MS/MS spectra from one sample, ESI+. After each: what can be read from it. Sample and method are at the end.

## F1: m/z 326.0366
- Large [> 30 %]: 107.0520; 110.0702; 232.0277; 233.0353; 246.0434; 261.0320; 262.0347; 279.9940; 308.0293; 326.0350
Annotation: Neutral losses: C2H6O to 279.9940. [M+H]+ of C11H11N5O3S2, probably Urothion, CSc1c(C(O)CO)sc2nc3nc(N)[nH]c(=O)c3nc12. (p = 0.83). Elutes at 2.0 min.
Ranked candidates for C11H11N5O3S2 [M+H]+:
- Urothion, CSc1c(C(O)CO)sc2nc3nc(N)[nH]c(=O)c3nc12, p=0.83
- not listed, p=0.17

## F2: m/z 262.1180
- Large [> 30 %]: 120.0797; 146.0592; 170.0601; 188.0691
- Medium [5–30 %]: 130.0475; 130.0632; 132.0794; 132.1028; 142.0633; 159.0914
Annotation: Likely formula C13H15N3O3 ([M+H]+, ion C13H16N3O3+). Class: Carboxylic acids and derivatives. (p = 0.79). Elutes at 2.0 min.
Ranked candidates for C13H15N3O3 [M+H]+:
- Glycyl-tryptophan, NCC(=O)NC(Cc1c[nH]c2ccccc12)C(=O)O, p=0.44
- 3-(1H-indol-3-yl)-2-(methylcarbamoylamino)propanoic acid, CNC(=O)NC(Cc1c[nH]c2ccccc12)C(=O)O, p=0.12
- not listed, p=0.44

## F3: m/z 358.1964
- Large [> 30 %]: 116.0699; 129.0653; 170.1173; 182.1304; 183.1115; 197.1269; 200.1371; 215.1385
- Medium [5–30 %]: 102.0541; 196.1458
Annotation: Ion formula probably C16H28N3O6+. (p = 0.54). Elutes at 2.2 min.
Ranked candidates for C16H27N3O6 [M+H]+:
- Glu-Ile-Pro, CCC(C)C(NC(=O)C(N)CCC(=O)O)C(=O)N1CCCC1C(=O)O, p=0.15
- CCOC(=O)C(CCC(=O)NC)NC(C)C(=O)N1CCCC1C(=O)O, p=0.04
- Glu-Leu-Pro, CC(C)CC(NC(=O)C(N)CCC(=O)O)C(=O)N1CCCC1C(=O)O, p=0.04
- not listed, p=0.77

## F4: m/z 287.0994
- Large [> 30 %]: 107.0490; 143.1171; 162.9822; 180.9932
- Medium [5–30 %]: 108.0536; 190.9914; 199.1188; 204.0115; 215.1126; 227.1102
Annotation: No annotation. Elutes at 2.0 min.

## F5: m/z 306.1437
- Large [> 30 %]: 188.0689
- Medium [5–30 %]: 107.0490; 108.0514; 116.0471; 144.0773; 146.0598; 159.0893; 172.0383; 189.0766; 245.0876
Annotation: Ion formula probably C15H20N3O4+. Class: Carboxylic acids and derivatives. (p = 0.54). Elutes at 2.0 min.
Ranked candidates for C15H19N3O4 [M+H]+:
- Thr-Trp, CC(O)C(N)C(=O)NC(Cc1c[nH]c2ccccc12)C(=O)O, p=0.15
- not listed, p=0.85

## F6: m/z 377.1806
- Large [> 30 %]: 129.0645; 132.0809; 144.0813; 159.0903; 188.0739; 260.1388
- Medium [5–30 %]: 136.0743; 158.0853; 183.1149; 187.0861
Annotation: Low-mass fragments fit 144.0813 C10H10N+, 132.0809 C9H10N+. Elutes at 2.3 min.

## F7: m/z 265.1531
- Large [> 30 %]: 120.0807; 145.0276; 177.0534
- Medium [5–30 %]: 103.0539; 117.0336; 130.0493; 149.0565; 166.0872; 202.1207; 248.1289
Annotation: Tentatively Feruloylputrescine, COc1cc(C=CC(=O)NCCCCN)ccc1O or a related isomer (C14H20N2O3, [M+H]+). A better scan would help confirm this. (p = 0.57). Elutes at 2.2 min.
Ranked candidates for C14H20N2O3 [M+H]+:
- Feruloylputrescine, COc1cc(C=CC(=O)NCCCCN)ccc1O, p=0.38
- COc1ccc(C=CC(=O)NCCCCN)cc1O, p=0.08
- not listed, p=0.54

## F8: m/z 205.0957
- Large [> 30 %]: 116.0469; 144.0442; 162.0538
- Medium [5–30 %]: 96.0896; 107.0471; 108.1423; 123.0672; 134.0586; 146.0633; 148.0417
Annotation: Ion formula probably C11H13N2O2+. (p = 0.52). Elutes at 2.0 min.

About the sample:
The study covers: Homo sapiens, Rattus norvegicus
Acquired on: maXis
Preparation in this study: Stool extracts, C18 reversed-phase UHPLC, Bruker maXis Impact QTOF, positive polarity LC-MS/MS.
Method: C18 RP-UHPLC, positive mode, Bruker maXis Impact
Material: stool
Title: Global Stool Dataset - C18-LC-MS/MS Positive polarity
Tags: Stool
